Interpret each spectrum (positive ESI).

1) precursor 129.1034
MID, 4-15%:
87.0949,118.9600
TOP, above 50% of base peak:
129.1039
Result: Composition C6H13N2O+; not identified further. This scan alone may not settle the call. Elutes at 845 s.

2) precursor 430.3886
LOW, below 4%:
289.9850,409.8688,428.2943
MID, 4-15%:
80.9521,133.1015 [C10H13+],172.9637,188.0152,225.0444,286.2875,296.0965,313.3037,320.8962,329.2018,347.1070,354.7962,365.1593,370.8861,382.0293,407.0582,413.2946,419.1855
HIGH, 15-50%:
312.3015
TOP, above 50% of base peak:
311.2967 [C20H39O2+ (loss of C5H13NO2)],430.3899 [C25H52NO4+ (precursor)]
Result: Ion formula probably C25H52NO4+. This scan alone may not settle the call. Confidence 0.79. Elutes at 516 s.

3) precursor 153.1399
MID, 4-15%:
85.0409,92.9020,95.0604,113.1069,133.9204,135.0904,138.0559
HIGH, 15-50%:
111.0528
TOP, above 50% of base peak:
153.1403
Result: Ion formula probably C9H17N2+. This scan alone may not settle the call. Elutes at 809 s.

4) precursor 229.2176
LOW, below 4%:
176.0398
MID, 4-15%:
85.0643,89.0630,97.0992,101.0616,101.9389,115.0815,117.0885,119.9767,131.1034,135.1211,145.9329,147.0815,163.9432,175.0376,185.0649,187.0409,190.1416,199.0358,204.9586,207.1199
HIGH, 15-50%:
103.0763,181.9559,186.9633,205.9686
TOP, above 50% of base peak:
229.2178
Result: Ion formula probably C14H29O2+. This scan alone may not settle the call. Elutes at 540 s.

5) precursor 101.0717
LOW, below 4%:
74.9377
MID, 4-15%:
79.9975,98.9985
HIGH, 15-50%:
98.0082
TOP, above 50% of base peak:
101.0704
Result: Ion formula probably C4H9N2O+. This scan alone may not settle the call. Elutes at 774 s.

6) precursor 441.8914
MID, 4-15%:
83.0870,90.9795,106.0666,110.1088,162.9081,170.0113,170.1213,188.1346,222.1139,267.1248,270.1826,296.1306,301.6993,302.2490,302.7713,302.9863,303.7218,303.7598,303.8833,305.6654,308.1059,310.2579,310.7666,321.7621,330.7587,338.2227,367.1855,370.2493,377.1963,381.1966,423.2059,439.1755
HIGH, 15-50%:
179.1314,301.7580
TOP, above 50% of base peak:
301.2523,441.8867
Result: Fragments with one fitting formula: 106.0666 C7H8N+, 83.0870 C6H11+. Elutes at 573 s.

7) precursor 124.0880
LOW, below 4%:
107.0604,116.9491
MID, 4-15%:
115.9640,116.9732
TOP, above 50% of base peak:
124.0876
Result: Ion formula probably C6H10N3+. Elutes at 620 s.

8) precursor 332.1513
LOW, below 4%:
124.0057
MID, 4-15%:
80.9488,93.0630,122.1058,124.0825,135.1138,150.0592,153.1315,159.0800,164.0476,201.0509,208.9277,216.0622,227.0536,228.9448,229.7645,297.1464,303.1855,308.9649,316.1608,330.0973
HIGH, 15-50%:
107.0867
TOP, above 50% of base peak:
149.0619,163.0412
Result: Composition C18H22NO5+; not identified further. This scan alone may not settle the call. Some main peaks are unassigned, so the spectrum may be mixed. Elutes at 346 s.

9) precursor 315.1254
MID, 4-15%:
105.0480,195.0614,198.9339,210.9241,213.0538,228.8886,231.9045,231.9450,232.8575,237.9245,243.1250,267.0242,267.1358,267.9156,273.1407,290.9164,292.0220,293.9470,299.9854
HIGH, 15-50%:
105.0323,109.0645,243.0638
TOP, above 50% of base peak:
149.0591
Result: Ion formula probably C18H19O5+. This scan alone may not settle the call. Elutes at 449 s.

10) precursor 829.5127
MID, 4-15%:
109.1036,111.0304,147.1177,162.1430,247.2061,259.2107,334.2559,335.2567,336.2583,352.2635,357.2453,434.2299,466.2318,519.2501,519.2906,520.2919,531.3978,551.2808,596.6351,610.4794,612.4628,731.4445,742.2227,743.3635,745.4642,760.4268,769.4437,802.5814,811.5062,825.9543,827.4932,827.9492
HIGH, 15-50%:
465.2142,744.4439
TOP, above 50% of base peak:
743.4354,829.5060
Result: Losses from the precursor: H2O to 811.5062. Fragments with one fitting formula: 147.1177 C11H15+. Elutes at 631 s.

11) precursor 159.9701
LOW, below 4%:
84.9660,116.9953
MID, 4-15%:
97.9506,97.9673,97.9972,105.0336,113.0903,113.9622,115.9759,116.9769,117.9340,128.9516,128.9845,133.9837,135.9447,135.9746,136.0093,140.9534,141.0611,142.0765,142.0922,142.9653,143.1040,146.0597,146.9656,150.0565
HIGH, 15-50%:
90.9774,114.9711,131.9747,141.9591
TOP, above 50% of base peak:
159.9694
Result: Ion formula probably C4H2NO4S+. The call may need more than this one scan. Elutes at 358 s.

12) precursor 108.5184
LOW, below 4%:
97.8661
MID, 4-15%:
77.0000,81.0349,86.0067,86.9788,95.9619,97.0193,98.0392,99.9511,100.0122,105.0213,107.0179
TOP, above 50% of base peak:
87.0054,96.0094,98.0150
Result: Not annotated. Elutes at 538 s.

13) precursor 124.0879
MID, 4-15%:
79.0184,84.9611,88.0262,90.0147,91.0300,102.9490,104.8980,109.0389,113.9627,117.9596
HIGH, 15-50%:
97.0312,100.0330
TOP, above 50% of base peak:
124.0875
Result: Ion formula probably C6H10N3+. This scan alone may not settle the call. Elutes at 408 s.

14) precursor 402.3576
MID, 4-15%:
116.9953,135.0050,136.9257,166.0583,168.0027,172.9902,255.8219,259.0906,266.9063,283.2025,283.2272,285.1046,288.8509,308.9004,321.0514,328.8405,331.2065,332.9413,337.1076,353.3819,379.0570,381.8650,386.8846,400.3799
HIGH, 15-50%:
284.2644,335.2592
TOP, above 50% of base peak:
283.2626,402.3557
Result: Ion formula probably C23H48NO4+. Elutes at 461 s.

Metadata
Organism or sample type: Citrus sinensis
Acquired on: maXis 4G
Study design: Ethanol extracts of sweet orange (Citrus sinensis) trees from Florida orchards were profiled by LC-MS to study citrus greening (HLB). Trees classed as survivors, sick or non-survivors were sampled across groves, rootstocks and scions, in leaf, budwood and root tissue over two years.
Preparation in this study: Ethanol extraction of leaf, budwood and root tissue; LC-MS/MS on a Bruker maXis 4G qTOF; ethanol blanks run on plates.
Health: Sick
Setting: orchard grove
Material: Leaf
Genotype: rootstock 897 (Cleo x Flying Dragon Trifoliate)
Extract: ethanol
Disease rating: 4
Strain: Ruby Red scion
Project: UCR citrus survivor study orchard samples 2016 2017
